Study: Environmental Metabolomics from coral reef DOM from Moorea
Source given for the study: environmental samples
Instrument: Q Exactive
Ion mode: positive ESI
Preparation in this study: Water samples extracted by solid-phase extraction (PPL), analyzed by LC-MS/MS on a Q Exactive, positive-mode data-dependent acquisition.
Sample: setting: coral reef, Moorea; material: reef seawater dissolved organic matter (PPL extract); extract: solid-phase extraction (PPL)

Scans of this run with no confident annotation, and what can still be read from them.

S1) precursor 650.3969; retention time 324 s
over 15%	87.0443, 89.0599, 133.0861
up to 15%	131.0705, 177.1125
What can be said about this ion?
[M+NH4]+ of C28H56O15, probably CC(=O)OCCOCCOCCOCCOCCOCCOCCOCCOCCOCCOCCOCCOCCO. Likely class: Carboxylic acids and derivatives.
Peak formulas, by exact mass: 87.0443: C4H7O2+ | 89.0599: C4H9O2+ | 131.0705: C6H11O3+ | 133.0861: C6H13O3+ | 177.1125: C8H17O4+
Candidates for C28H56O15 [M+NH4]+, with the chance of each: CC(=O)OCCOCCOCCOCCOCCOCCOCCOCCOCCOCCOCCOCCOCCO (0.75) | none of these (0.25)

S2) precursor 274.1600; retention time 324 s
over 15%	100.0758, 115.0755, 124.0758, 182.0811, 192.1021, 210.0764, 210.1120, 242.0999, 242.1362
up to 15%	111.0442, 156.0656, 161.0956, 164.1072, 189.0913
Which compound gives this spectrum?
By mass alone: 124.0758 C7H10NO+, 115.0755 C6H11O2+, 111.0442 C6H7O2+, 100.0758 C5H10NO+.

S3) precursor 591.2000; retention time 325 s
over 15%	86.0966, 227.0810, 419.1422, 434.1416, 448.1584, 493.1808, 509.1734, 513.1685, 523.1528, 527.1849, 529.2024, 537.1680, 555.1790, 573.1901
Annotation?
Losses from the precursor: H2O to 573.1901, 2 H2O to 555.1790, 3 H2O to 537.1680, CH2O2 + H2O to 527.1849. Ranked ion formulas (unconfirmed): C22H36N2NaO15+, score 0.65. Top candidate: [M+Na]+ of C22H36N2O15. Assuming C22H36N2NaO15+: fragment formulas: 573.1901 C22H34N2NaO14+, 529.2024 C21H34N2NaO12+, 527.1849 C21H32N2NaO12+, 513.1685 C20H30N2NaO12+, 227.0810 C13H11N2O2+, 86.0966 C5H12N+.

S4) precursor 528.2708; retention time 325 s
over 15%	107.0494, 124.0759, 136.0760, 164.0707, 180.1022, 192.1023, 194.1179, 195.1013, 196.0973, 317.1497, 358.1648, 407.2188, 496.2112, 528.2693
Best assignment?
C28H38N3O7+; most likely C28H37N3O7 as [M+H]+. No structure assigned.
Peak formulas, by exact mass: 107.0494: C7H7O+ | 124.0759: C7H10NO+ | 136.0760: C8H10NO+ | 164.0707: C9H10NO2+ | 180.1022: C10H14NO2+ | 192.1023: C11H14NO2+ | 194.1179: C11H16NO2+ | 195.1013: C11H15O3+ | 196.0973: C10H14NO3+ | 317.1497: C17H21N2O4+ | 358.1648: C20H24NO5+ | 407.2188: C21H31N2O6+ | 528.2693: precursor

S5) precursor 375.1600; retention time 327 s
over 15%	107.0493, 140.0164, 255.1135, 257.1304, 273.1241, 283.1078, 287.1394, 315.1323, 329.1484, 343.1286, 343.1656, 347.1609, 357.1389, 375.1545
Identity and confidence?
By mass alone: 107.0493 C7H7O+.

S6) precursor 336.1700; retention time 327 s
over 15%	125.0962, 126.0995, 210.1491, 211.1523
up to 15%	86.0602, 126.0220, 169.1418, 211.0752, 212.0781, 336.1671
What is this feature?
By mass alone: 125.0962 C8H13O+, 86.0602 C4H8NO+.

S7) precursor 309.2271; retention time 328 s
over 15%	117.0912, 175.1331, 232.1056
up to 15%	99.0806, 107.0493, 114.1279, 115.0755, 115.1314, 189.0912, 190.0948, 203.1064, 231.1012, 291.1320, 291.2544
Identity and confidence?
Tentative composition C15H33O6+.
Peak formulas, by exact mass: 99.0806: C6H11O+ | 107.0493: C7H7O+ | 115.0755: C6H11O2+ | 117.0912: C6H13O2+ | 175.1331: C9H19O3+
Candidates for C15H32O6 [M+H]+, with the chance of each: PPG (5), CC(O)COC(C)COC(C)COC(C)COC(C)CO (0.31) | CC(O)COC(C)COCC(C)OCC(C)OCC(C)O (0.08) | CC(O)COCC(C)OC(C)COCC(C)OC(C)CO (0.04) | none of these (0.57)

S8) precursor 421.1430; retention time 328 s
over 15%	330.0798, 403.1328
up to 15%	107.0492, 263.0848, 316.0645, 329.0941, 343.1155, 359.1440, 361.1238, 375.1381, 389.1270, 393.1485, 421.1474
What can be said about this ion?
C20H25N2O6S+; most likely C20H24N2O6S as [M+H]+. No structure assigned.
Peak formulas, by exact mass: 107.0492: C7H7O+ | 263.0848: C13H15N2O2S+ | 316.0645: C16H14NO4S+ | 329.0941: C14H19NO6S+• | 330.0798: C17H16NO4S+ (C3H9NO2 lost) | 359.1440: C19H23N2O3S+ (CH2O3 lost) | 375.1381: C19H23N2O4S+ (CH2O2 lost) | 393.1485: C19H25N2O5S+ (CO lost) | 403.1328: C20H23N2O5S+ (H2O lost) | 421.1474: precursor

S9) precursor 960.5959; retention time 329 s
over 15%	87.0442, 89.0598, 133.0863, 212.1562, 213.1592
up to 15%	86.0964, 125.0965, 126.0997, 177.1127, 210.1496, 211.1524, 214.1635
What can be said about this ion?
[M+NH4]+ of C42H86O22, probably OCCOCCOCCOCCOCCOCCOCCOCCOCCOCCOCCOCCOCCOCCOCCOCCOCCOCCOCCOCCOCCO. Likely class: Organooxygen compounds.
Peak formulas, by exact mass: 87.0442: C4H7O2+ | 89.0598: C4H9O2+ (*CCOCCO) | 125.0965: C8H13O+ | 133.0863: C6H13O3+ (*CCOCCOCCO) | 177.1127: C8H17O4+ (*CCOCCOCCOCCO) | 210.1496: C12H20NO2+ | 212.1562: C16H20+•
Candidates for C42H86O22 [M+NH4]+, with the chance of each: OCCOCCOCCOCCOCCOCCOCCOCCOCCOCCOCCOCCOCCOCCOCCOCCOCCOCCOCCOCCOCCO (0.73) | none of these (0.27)

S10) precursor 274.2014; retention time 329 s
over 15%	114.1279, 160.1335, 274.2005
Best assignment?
C14H28NO4+; most likely C14H27NO4 as [M+H]+. No structure assigned. Likely class: Carboxylic acids and derivatives.
Peak formulas, by exact mass: 114.1279: C7H16N+ | 160.1335: C8H18NO2+ | 274.2005: precursor

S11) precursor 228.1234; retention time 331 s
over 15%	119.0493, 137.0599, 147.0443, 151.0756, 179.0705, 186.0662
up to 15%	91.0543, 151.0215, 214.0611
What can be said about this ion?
C11H18NO4+; most likely C11H14O4 as [M+NH4]+. No structure assigned.
Peak formulas, by exact mass: 91.0543: C7H7+ | 119.0493: C8H7O+ | 137.0599: C8H9O2+ (C3H9NO2 lost) | 147.0443: C9H7O2+ (C2H11NO2 lost) | 151.0756: C9H11O2+ (C2H7NO2 lost) | 179.0705: C10H11O3+ (CH7NO lost)

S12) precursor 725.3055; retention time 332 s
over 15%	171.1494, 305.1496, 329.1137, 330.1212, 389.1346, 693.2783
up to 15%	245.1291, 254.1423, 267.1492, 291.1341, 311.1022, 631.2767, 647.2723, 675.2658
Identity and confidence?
Losses from the precursor: CH4O to 693.2783. By mass alone: 171.1494 C9H19N2O+.

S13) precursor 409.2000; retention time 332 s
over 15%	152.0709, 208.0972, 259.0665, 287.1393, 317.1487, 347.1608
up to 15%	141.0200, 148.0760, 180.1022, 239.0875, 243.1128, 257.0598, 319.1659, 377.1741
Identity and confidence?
Losses from the precursor: CH4O to 377.1741. By mass alone: 152.0709 C8H10NO2+.

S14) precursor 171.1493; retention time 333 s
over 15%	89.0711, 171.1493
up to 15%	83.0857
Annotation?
C9H19N2O+; most likely C9H18N2O as [M+H]+. No structure assigned.
Peak formulas, by exact mass: 83.0857: C6H11+ (C3H8N2O lost) | 89.0711: C3H9N2O+ (C6H10 lost) | 171.1493: precursor
Candidates for C9H18N2O [M+H]+, with the chance of each: 2-amino-N-cyclohexylpropanamide, CC(N)C(=O)NC1CCCCC1 (0.08) | 2-(methylamino)-N-(1-methylcyclopentyl)acetamide, CNCC(=O)NC1(C)CCCC1 (0.04) | 1-Cyclohexyl-3-ethylurea, CCNC(=O)NC1CCCCC1 (0.04) | none of these (0.84)

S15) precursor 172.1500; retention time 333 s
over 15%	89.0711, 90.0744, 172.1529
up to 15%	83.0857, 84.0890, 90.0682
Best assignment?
Not annotated.
